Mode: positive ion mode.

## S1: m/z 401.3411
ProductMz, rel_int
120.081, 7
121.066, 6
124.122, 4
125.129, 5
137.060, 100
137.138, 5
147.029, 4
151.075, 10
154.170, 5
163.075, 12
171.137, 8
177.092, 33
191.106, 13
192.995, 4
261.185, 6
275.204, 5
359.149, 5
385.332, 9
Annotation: Ion formula probably C27H45O2+. Estimated probability 0.83. Retention time: 10.2 min.
Peaks:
  121.066: C8H9O+
  137.060: C8H9O2+
  151.075: C9H11O2+
  163.075: C10H11O2+
  171.137: C10H19O2+
  177.092: C11H13O2+
  191.106: C12H15O2+
  261.185: C17H25O2+ (loss of C10H20)

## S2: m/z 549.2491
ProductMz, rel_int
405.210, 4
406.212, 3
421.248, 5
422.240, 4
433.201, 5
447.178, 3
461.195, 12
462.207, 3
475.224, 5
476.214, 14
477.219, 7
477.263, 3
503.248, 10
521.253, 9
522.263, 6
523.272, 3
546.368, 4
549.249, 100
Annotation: Mass differences fit CO to 521.253. No confident formula. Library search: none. Retention time: 10.3 min.

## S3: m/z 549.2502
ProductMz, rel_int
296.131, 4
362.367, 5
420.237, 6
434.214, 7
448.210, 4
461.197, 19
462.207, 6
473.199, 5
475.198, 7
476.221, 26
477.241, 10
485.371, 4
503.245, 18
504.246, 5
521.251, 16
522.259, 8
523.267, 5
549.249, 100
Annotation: Mass differences fit CH2O2 to 503.245. No confident formula. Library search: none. Retention time: 10.3 min.

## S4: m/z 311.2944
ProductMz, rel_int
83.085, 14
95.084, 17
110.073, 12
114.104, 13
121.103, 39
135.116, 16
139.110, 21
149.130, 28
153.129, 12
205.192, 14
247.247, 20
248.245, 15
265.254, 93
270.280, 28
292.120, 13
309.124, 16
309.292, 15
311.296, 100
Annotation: Likely the lipid FA 18:1 ethyl ester (C20H38O2, [M+H]+). Estimated probability 0.78. Retention time: 10.3 min.
Peaks:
  83.085: C6H11+
  95.084: C7H11+
  121.103: C9H13+ (loss of C11H26O2)
  135.116: C10H15+ (loss of C10H24O2)
  139.110: C9H15O+ (loss of C11H24O)
  265.254: C18H33O+ (loss of C2H6O)
  311.296: precursor

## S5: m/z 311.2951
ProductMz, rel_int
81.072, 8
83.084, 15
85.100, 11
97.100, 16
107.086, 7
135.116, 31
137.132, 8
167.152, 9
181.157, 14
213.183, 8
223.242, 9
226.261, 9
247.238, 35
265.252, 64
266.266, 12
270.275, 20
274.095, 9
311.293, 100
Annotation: C20H39O2+; most likely C20H38O2 as [M+H]+. No structure assigned. Estimated probability 0.75. Retention time: 10.3 min.
Peaks:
  83.084: C6H11+
  85.100: C6H13+
  97.100: C7H13+
  107.086: C8H11+
  135.116: C10H15+ (loss of C10H24O2)
  137.132: C10H17+ (loss of C10H22O2)
  181.157: C12H21O+ (loss of C8H18O)
  213.183: C13H25O2+ (loss of C7H14)
  223.242: C16H31+ (loss of C4H8O2)
  265.252: C18H33O+ (loss of C2H6O)
  311.293: precursor

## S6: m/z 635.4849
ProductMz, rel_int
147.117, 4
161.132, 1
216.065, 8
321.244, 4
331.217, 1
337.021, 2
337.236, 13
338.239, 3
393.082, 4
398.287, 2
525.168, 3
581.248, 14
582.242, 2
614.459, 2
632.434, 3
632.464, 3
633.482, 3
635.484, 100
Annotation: Ion formula probably C36H68NaO7+. A better scan would help confirm this. Retention time: 10.3 min.

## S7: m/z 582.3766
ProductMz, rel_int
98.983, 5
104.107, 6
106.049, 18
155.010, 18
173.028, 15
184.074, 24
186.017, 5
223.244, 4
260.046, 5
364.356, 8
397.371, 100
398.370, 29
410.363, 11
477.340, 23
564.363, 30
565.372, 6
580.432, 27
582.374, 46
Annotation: Tentatively the lipid LPS 22:0 (C28H56NO9P, [M+H]+). Estimated probability 0.69. Retention time: 10.4 min.
Peaks:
  98.983: H4O4P+
  104.107: C5H14NO+
  106.049: C3H8NO3+
  155.010: C3H8O5P+
  223.244: C16H31+
  364.356: C24H46NO+
  397.371: C25H49O3+ (loss of C3H8NO6P)
  410.363: C25H48NO3+ (loss of C3H9O6P)
  564.363: C28H55NO8P+ (loss of H2O)
  582.374: precursor

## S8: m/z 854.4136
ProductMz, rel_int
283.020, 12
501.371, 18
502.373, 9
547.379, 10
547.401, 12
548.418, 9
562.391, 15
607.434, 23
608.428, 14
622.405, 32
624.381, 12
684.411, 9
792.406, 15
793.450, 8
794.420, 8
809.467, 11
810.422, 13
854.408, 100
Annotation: Mass differences fit CO2 to 810.422. No confident formula. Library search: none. Retention time: 10.4 min.

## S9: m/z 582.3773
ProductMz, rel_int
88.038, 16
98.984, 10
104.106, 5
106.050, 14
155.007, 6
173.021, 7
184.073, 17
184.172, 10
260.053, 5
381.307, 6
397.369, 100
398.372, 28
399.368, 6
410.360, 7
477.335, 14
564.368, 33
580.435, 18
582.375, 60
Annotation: Tentatively the lipid LPS 22:0 (C28H56NO9P, [M+H]+). Estimated probability 0.69. Retention time: 10.4 min.
Peaks:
  88.038: C3H6NO2+
  98.984: H4O4P+
  104.106: C5H14NO+
  106.050: C3H8NO3+
  173.021: C3H10O6P+
  184.073: C5H15NO4P+
  397.369: C25H49O3+ (loss of C3H8NO6P)
  410.360: C25H48NO3+ (loss of C3H9O6P)
  477.335: C25H50O6P+ (loss of C3H7NO3)
  564.368: C28H55NO8P+ (loss of H2O)
  582.375: precursor

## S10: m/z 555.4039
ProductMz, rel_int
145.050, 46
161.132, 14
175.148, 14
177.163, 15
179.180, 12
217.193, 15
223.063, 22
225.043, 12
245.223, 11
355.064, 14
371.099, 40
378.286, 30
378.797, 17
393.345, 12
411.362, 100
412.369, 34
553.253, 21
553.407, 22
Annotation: Ion formula probably C35H55O5+. A better scan would help confirm this. Estimated probability 0.80. Retention time: 10.4 min.
Peaks:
  145.050: C6H9O4+
  161.132: C12H17+
  175.148: C13H19+
  177.163: C13H21+
  179.180: C13H23+
  217.193: C16H25+
  411.362: C29H47O+ (loss of C6H8O4)

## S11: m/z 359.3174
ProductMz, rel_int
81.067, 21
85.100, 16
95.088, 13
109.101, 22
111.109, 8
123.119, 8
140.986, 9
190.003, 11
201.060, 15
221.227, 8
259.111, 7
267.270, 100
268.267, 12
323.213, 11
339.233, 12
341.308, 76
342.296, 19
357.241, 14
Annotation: Tentatively the lipid MG 18:0 (C21H42O4, [M+H]+). Estimated probability 0.56. Retention time: 10.4 min.
Peaks:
  85.100: C6H13+
  109.101: C8H13+
  267.270: C18H35O+ (loss of C3H8O3)
  341.308: C21H41O3+ (loss of H2O)

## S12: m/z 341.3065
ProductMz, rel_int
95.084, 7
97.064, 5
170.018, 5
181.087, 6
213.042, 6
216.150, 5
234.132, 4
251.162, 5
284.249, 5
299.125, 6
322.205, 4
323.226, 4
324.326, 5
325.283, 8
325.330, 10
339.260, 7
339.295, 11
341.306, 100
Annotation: Ion formula probably C21H41O3+. A better scan would help confirm this. Retention time: 10.4 min.

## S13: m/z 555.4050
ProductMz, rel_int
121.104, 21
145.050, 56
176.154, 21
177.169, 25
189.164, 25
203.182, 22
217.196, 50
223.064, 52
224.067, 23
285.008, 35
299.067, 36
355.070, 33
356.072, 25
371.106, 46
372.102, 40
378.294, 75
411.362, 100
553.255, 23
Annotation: Ion formula probably C35H55O5+. A better scan would help confirm this. Much of the strong signal is not assigned to this ion. Retention time: 10.4 min.

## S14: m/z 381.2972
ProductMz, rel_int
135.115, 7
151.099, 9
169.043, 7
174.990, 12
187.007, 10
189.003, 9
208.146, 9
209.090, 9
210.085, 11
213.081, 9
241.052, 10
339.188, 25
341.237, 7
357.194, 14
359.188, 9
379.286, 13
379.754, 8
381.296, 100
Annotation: Ion formula probably C21H42NaO4+. A better scan would help confirm this. Retention time: 10.4 min.

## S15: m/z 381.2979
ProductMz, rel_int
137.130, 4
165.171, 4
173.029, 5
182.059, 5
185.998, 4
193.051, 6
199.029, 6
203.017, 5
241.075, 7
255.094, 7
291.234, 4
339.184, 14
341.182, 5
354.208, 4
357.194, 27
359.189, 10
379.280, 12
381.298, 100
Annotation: Ion formula probably C21H42NaO4+. A better scan would help confirm this. Retention time: 10.5 min.

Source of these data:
Organism or sample type: Mus musculus
MS platform: maXis
Treatment: normal chow diet
Strain: C57Bl/6
Health: NASH, HCC
Material: feces
Time: 6 months
Method: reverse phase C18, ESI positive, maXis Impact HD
Antibiotics: none
Extract: ethanol-water (9:1)
Data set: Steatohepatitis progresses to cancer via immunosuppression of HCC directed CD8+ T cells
